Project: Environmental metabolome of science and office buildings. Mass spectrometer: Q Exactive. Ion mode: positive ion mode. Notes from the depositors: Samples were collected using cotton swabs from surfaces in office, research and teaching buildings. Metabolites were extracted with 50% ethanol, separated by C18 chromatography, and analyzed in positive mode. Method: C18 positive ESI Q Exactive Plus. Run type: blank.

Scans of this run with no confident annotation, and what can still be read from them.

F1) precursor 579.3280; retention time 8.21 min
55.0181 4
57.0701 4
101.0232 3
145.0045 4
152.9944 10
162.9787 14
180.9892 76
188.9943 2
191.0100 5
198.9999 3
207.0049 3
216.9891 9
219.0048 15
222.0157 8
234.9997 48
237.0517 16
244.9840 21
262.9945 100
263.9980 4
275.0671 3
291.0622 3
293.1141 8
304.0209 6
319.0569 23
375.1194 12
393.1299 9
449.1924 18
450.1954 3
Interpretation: Tentative composition C28H52O10P+.
Peak assignments: 449.1924 C20H34O9P+ loss of C8H18O; 393.1299 C16H26O9P+ loss of C12H26O; 293.1141 C12H22O6P+; 262.9945 C8H8O8P+; 244.9840 C8H6O7P+; 237.0517 C8H14O6P+; 234.9997 C7H8O7P+; 219.0048 C7H8O6P+; 216.9891 C7H6O6P+; 191.0100 C6H8O5P+; 180.9892 C4H6O6P+; 162.9787 C4H4O5P+; 152.9944 C3H6O5P+; 145.0045 C5H6O3P+; 55.0181 C3H3O+

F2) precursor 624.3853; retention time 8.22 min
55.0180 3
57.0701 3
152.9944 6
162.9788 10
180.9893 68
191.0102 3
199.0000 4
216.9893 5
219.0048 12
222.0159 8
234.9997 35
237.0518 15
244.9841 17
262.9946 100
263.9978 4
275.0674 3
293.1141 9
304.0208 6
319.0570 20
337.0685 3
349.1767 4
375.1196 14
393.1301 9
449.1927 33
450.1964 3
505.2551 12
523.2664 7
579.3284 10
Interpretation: Tentative composition C30H59NO10P+.
Peak assignments: 579.3284 C28H52O10P+ loss of C2H7N; 523.2664 C24H44O10P+ loss of C6H15N; 349.1767 C16H30O6P+; 319.0570 C12H16O8P+; 293.1141 C12H22O6P+; 262.9946 C8H8O8P+; 244.9841 C8H6O7P+; 237.0518 C8H14O6P+; 234.9997 C7H8O7P+; 222.0159 C6H9NO6P+; 219.0048 C7H8O6P+; 216.9893 C7H6O6P+; 180.9893 C4H6O6P+; 162.9788 C4H4O5P+; 152.9944 C3H6O5P+

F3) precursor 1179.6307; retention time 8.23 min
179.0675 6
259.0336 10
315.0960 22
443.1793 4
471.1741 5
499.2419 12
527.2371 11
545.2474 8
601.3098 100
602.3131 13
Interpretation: The ion is C56H102NaO20P2+. Another ion of the same compound would help confirm this. Much of the strong signal is not assigned to this ion.

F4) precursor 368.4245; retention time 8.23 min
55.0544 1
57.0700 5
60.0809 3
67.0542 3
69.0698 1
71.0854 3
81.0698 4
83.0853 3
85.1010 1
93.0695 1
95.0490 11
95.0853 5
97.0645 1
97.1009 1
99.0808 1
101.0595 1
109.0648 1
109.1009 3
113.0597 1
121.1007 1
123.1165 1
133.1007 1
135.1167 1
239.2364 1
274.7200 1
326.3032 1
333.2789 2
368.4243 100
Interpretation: The ion is C25H54N+. A better scan would help confirm this.

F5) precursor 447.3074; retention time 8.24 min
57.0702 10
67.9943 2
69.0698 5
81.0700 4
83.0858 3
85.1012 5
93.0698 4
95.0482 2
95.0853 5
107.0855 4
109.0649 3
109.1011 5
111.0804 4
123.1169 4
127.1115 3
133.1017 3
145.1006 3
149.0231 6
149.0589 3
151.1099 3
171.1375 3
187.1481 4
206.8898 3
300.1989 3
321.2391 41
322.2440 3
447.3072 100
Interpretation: Likely formula C25H44O5 ([M+Na]+, ion C25H44NaO5+).
Peak assignments: 447.3072 precursor; 321.2391 C18H34NaO3+ loss of C7H10O2; 187.1481 C14H19+; 171.1375 C10H19O2+; 151.1099 C8H16NaO+; 149.0589 C9H9O2+; 149.0231 C8H5O3+; 145.1006 C11H13+; 133.1017 C10H13+; 127.1115 C8H15O+; 123.1169 C9H15+; 111.0804 C7H11O+; 109.1011 C8H13+; 109.0649 C7H9O+; 107.0855 C8H11+; 95.0853 C7H11+; 95.0482 C6H7O+; 93.0698 C7H9+; 85.1012 C6H13+; 83.0858 C6H11+; 81.0700 C6H9+; 69.0698 C5H9+; 57.0702 C4H9+

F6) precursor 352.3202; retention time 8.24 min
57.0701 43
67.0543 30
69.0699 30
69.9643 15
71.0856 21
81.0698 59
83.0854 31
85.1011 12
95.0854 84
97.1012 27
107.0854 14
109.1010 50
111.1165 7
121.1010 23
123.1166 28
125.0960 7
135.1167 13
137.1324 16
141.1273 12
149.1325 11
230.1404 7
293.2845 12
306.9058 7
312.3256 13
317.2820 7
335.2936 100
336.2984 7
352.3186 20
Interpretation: Tentatively the lipid FA 22:3 (C22H38O2, [M+NH4]+).
Peak assignments: 352.3186 precursor; 335.2936 C22H39O2+ loss of NH3; 149.1325 C11H17+; 141.1273 C9H17O+; 137.1324 C10H17+; 135.1167 C10H15+; 125.0960 C8H13O+; 123.1166 C9H15+; 121.1010 C9H13+; 111.1165 C8H15+; 109.1010 C8H13+; 107.0854 C8H11+; 97.1012 C7H13+; 95.0854 C7H11+; 85.1011 C6H13+; 83.0854 C6H11+; 81.0698 C6H9+; 71.0856 C5H11+; 69.0699 C5H9+; 67.0543 C5H7+; 57.0701 C4H9+

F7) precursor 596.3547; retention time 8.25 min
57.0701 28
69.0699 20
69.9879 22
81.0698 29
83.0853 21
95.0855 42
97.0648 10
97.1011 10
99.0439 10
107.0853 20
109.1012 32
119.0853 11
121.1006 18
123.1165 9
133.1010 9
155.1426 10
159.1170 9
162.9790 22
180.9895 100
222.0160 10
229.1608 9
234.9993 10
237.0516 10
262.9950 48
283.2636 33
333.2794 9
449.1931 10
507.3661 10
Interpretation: Tentative composition C28H55NO10P+. Another ion of the same compound would help confirm this.
Peak assignments: 333.2794 C22H37O2+; 283.2636 C18H35O2+; 262.9950 C8H8O8P+; 237.0516 C8H14O6P+; 234.9993 C7H8O7P+; 222.0160 C6H9NO6P+; 180.9895 C4H6O6P+; 162.9790 C4H4O5P+; 159.1170 C12H15+; 155.1426 C10H19O+; 133.1010 C10H13+; 123.1165 C9H15+; 121.1006 C9H13+; 119.0853 C9H11+; 109.1012 C8H13+; 107.0853 C8H11+; 99.0439 C5H7O2+; 97.1011 C7H13+; 97.0648 C6H9O+; 95.0855 C7H11+; 83.0853 C6H11+; 81.0698 C6H9+; 69.0699 C5H9+; 57.0701 C4H9+

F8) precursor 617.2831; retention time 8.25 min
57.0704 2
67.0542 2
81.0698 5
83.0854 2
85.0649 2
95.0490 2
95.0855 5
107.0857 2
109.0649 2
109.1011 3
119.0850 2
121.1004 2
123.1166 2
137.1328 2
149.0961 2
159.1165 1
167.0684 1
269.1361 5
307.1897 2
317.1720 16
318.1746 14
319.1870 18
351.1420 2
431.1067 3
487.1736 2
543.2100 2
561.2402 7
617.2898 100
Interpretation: Fragments with one fitting formula: 159.1165 C12H15+, 149.0961 C10H13O+, 137.1328 C10H17+, 123.1166 C9H15+, 119.0850 C9H11+, 109.1011 C8H13+, 109.0649 C7H9O+, 107.0857 C8H11+, 95.0855 C7H11+, 95.0490 C6H7O+, 85.0649 C5H9O+, 83.0854 C6H11+, 81.0698 C6H9+, 67.0542 C5H7+.

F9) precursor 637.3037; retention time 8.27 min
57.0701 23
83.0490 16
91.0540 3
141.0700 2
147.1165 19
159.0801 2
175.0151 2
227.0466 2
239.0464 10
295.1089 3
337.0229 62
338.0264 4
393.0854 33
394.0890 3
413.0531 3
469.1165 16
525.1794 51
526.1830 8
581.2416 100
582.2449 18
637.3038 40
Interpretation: Tentative composition C33H51O8P2+.
Ranked candidates for C33H50O8P2 [M+H]+: CC(C)(C)c1ccc(OP2(=O)OCC3(CO2)COP(=O)(Oc2ccc(C(C)(C)C)cc2C(C)(C)C)OC3)c(C(C)(C)C)c1 (0.47); not listed (0.53)
Peak assignments: 637.3038 precursor; 581.2416 C29H43O8P2+ loss of C4H8; 525.1794 C25H35O8P2+ loss of C8H16; 469.1165 C21H27O8P2+ loss of C12H24; 393.0854 C15H23O8P2+; 337.0229 C11H15O8P2+; 239.0464 C11H12O4P+; 147.1165 C11H15+; 83.0490 C5H7O+; 57.0701 C4H9+

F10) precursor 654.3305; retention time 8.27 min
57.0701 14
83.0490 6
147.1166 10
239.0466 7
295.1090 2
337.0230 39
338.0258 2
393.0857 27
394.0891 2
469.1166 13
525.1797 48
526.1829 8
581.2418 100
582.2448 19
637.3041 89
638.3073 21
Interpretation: Tentatively CC(C)(C)c1ccc(OP2(=O)OCC3(CO2)COP(=O)(Oc2ccc(C(C)(C)C)cc2C(C)(C)C)OC3)c(C(C)(C)C)c1 (C33H50O8P2, [M+NH4]+). Class: Organic phosphoric acids and derivatives.
Ranked candidates for C33H50O8P2 [M+NH4]+: CC(C)(C)c1ccc(OP2(=O)OCC3(CO2)COP(=O)(Oc2ccc(C(C)(C)C)cc2C(C)(C)C)OC3)c(C(C)(C)C)c1 (0.65); not listed (0.35)
Peak assignments: 637.3041 C33H51O8P2+ loss of NH3; 581.2418 C29H43O8P2+ loss of C4H11N; 525.1797 C25H35O8P2+ loss of C8H19N; 469.1166 C21H27O8P2+ loss of C12H27N; 393.0857 C15H23O8P2+; 337.0230 C11H15O8P2+; 239.0466 C11H12O4P+; 147.1166 C11H15+; 83.0490 C5H7O+; 57.0701 C4H9+

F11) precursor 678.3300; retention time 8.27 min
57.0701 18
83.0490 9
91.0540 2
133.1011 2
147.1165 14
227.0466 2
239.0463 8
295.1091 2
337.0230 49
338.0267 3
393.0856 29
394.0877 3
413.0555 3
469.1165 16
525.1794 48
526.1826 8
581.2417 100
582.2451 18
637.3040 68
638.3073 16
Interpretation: Tentative composition C35H54NO8P2+. Another ion of the same compound would help confirm this.
Peak assignments: 637.3040 C33H51O8P2+ loss of C2H3N; 581.2417 C29H43O8P2+ loss of C6H11N; 525.1794 C25H35O8P2+ loss of C10H19N; 469.1165 C21H27O8P2+; 393.0856 C15H23O8P2+; 337.0230 C11H15O8P2+; 239.0463 C11H12O4P+; 147.1165 C11H15+; 83.0490 C5H7O+; 57.0701 C4H9+

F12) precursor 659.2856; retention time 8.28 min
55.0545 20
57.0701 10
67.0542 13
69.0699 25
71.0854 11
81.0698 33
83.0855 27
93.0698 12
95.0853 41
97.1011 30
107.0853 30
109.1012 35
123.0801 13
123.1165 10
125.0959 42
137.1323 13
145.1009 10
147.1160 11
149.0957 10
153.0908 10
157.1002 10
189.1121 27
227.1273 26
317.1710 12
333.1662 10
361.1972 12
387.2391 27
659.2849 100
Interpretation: Tentatively CC(C)(C)c1ccc(OP2(=O)OCC3(CO2)COP(=O)(Oc2ccc(C(C)(C)C)cc2C(C)(C)C)OC3)c(C(C)(C)C)c1 (C33H50O8P2, [M+Na]+). Another ion of the same compound would help confirm this.
Peak assignments: 659.2849 precursor; 227.1273 C12H19O4+; 189.1121 C9H17O4+; 157.1002 C12H13+; 153.0908 C9H13O2+; 149.0957 C10H13O+; 147.1160 C11H15+; 145.1009 C11H13+; 137.1323 C10H17+; 125.0959 C8H13O+; 123.1165 C9H15+; 123.0801 C8H11O+; 109.1012 C8H13+; 107.0853 C8H11+; 97.1011 C7H13+; 95.0853 C7H11+; 93.0698 C7H9+; 83.0855 C6H11+; 81.0698 C6H9+; 71.0854 C5H11+; 69.0699 C5H9+; 67.0542 C5H7+; 57.0701 C4H9+; 55.0545 C4H7+

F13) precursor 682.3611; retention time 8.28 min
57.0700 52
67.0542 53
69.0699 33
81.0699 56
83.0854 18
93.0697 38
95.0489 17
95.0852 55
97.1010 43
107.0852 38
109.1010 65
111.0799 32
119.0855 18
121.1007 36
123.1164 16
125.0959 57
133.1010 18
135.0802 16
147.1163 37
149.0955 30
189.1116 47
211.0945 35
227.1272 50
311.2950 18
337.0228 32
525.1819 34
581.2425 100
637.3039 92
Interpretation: Losses from the precursor: C2H7N to 637.3039. Fragments with one fitting formula: 149.0955 C10H13O+, 147.1163 C11H15+, 135.0802 C9H11O+, 133.1010 C10H13+, 125.0959 C8H13O+, 123.1164 C9H15+, 121.1007 C9H13+, 119.0855 C9H11+, 111.0799 C7H11O+, 109.1010 C8H13+, 107.0852 C8H11+, 97.1010 C7H13+, 95.0852 C7H11+, 95.0489 C6H7O+, 93.0697 C7H9+, 83.0854 C6H11+, 81.0699 C6H9+, 69.0699 C5H9+, 67.0542 C5H7+, 57.0700 C4H9+. Ranked ion formulas (unconfirmed): C35H56NO10S+, score 0.37.

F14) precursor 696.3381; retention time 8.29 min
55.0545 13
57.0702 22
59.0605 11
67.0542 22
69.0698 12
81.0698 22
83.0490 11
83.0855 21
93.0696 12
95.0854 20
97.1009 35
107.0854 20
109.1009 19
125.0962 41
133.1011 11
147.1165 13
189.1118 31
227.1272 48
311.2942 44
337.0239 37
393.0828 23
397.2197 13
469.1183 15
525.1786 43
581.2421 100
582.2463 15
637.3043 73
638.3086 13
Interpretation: Fragments with one fitting formula: 147.1165 C11H15+, 133.1011 C10H13+, 125.0962 C8H13O+, 109.1009 C8H13+, 107.0854 C8H11+, 97.1009 C7H13+, 95.0854 C7H11+, 93.0696 C7H9+, 83.0855 C6H11+, 83.0490 C5H7O+, 81.0698 C6H9+, 69.0698 C5H9+, 67.0542 C5H7+, 59.0605 C2H7N2+, 57.0702 C4H9+, 55.0545 C4H7+.

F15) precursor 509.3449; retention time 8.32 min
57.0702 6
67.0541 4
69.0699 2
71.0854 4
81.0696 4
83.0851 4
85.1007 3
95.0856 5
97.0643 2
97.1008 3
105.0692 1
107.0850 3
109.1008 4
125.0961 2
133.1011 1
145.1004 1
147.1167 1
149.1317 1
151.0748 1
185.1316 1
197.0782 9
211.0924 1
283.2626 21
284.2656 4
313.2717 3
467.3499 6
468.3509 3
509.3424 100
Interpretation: Likely formula C27H50O7 ([M+Na]+, ion C27H50NaO7+).
Peak assignments: 509.3424 precursor; 283.2626 C18H35O2+; 197.0782 C8H14NaO4+; 185.1316 C14H17+; 151.0748 C9H11O2+; 149.1317 C11H17+; 147.1167 C11H15+; 145.1004 C11H13+; 133.1011 C10H13+; 125.0961 C8H13O+; 109.1008 C8H13+; 107.0850 C8H11+; 105.0692 C8H9+; 97.1008 C7H13+; 97.0643 C6H9O+; 95.0856 C7H11+; 85.1007 C6H13+; 83.0851 C6H11+; 81.0696 C6H9+; 71.0854 C5H11+; 69.0699 C5H9+; 67.0541 C5H7+; 57.0702 C4H9+

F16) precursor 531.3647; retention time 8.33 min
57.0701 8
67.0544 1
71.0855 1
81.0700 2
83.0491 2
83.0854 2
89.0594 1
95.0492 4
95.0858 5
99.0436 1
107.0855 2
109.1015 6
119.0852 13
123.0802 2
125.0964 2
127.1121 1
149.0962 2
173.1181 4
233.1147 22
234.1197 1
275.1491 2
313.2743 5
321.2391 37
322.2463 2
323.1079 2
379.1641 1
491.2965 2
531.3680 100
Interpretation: The ion is C27H56KO7+. Another ion of the same compound would help confirm this.

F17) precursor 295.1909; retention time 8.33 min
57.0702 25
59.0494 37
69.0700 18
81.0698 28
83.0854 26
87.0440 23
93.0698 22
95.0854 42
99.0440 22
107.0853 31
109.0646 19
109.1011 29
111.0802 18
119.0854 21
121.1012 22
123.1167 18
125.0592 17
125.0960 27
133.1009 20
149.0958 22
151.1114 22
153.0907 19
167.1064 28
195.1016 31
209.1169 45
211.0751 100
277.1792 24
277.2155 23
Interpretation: The ion is C17H27O4+. A better scan would help confirm this.
Peak assignments: 277.1792 C17H25O3+ loss of H2O; 209.1169 C12H17O3+ loss of C5H10O; 195.1016 C11H15O3+ loss of C6H12O; 167.1064 C10H15O2+ loss of C7H12O2; 153.0907 C9H13O2+ loss of C8H14O2; 151.1114 C10H15O+ loss of C7H12O3; 149.0958 C10H13O+ loss of C7H14O3; 133.1009 C10H13+ loss of C7H14O4; 125.0960 C8H13O+ loss of C9H14O3; 125.0592 C7H9O2+ loss of C10H18O2; 123.1167 C9H15+ loss of C8H12O4; 121.1012 C9H13+ loss of C8H14O4; 119.0854 C9H11+ loss of C8H16O4; 111.0802 C7H11O+ loss of C10H16O3; 109.1011 C8H13+ loss of C9H14O4; 109.0646 C7H9O+ loss of C10H18O3; 107.0853 C8H11+ loss of C9H16O4; 99.0440 C5H7O2+ loss of C12H20O2; 95.0854 C7H11+; 93.0698 C7H9+; 87.0440 C4H7O2+; 83.0854 C6H11+; 81.0698 C6H9+; 69.0700 C5H9+; 59.0494 C3H7O+; 57.0702 C4H9+

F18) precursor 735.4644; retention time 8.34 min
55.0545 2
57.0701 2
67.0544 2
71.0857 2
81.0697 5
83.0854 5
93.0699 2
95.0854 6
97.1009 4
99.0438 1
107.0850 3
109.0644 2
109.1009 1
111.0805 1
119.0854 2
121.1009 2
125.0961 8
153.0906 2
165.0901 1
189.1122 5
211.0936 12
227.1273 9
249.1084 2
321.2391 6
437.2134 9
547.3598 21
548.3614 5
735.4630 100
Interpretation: Tentative composition C39H68NaO11+.
Peak assignments: 735.4630 precursor; 547.3598 C30H52NaO7+ loss of C9H16O4; 437.2134 C21H34NaO8+; 321.2391 C18H34NaO3+; 227.1273 C12H19O4+; 211.0936 C9H16NaO4+; 189.1122 C9H17O4+; 165.0901 C10H13O2+; 153.0906 C9H13O2+; 125.0961 C8H13O+; 121.1009 C9H13+; 119.0854 C9H11+; 111.0805 C7H11O+; 109.1009 C8H13+; 109.0644 C7H9O+; 107.0850 C8H11+; 99.0438 C5H7O2+; 97.1009 C7H13+; 95.0854 C7H11+; 93.0699 C7H9+; 83.0854 C6H11+; 81.0697 C6H9+; 71.0857 C5H11+; 67.0544 C5H7+; 57.0701 C4H9+; 55.0545 C4H7+

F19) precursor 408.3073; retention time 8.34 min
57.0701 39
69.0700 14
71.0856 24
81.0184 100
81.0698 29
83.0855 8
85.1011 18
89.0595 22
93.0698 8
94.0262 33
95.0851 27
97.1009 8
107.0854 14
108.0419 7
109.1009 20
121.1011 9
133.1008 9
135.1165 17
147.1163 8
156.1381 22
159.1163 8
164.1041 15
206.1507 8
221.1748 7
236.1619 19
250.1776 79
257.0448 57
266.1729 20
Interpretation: Likely formula C22H43NO4 ([M+Na]+, ion C22H43NNaO4+).
Peak assignments: 266.1729 C13H25NNaO3+ loss of C9H18O; 250.1776 C13H25NNaO2+ loss of C9H18O2; 236.1619 C12H23NNaO2+ loss of C10H20O2; 221.1748 C11H25O4+ loss of C11H18NNa; 206.1507 C11H21NNaO+; 164.1041 C8H15NNaO+; 159.1163 C12H15+; 156.1381 C9H18NO+; 147.1163 C11H15+; 135.1165 C10H15+; 133.1008 C10H13+; 121.1011 C9H13+; 109.1009 C8H13+; 108.0419 C4H7NNaO+; 107.0854 C8H11+; 97.1009 C7H13+; 95.0851 C7H11+; 94.0262 C3H5NNaO+; 93.0698 C7H9+; 85.1011 C6H13+; 83.0855 C6H11+; 81.0698 C6H9+; 81.0184 CH5O4+; 71.0856 C5H11+; 69.0700 C5H9+; 57.0701 C4H9+
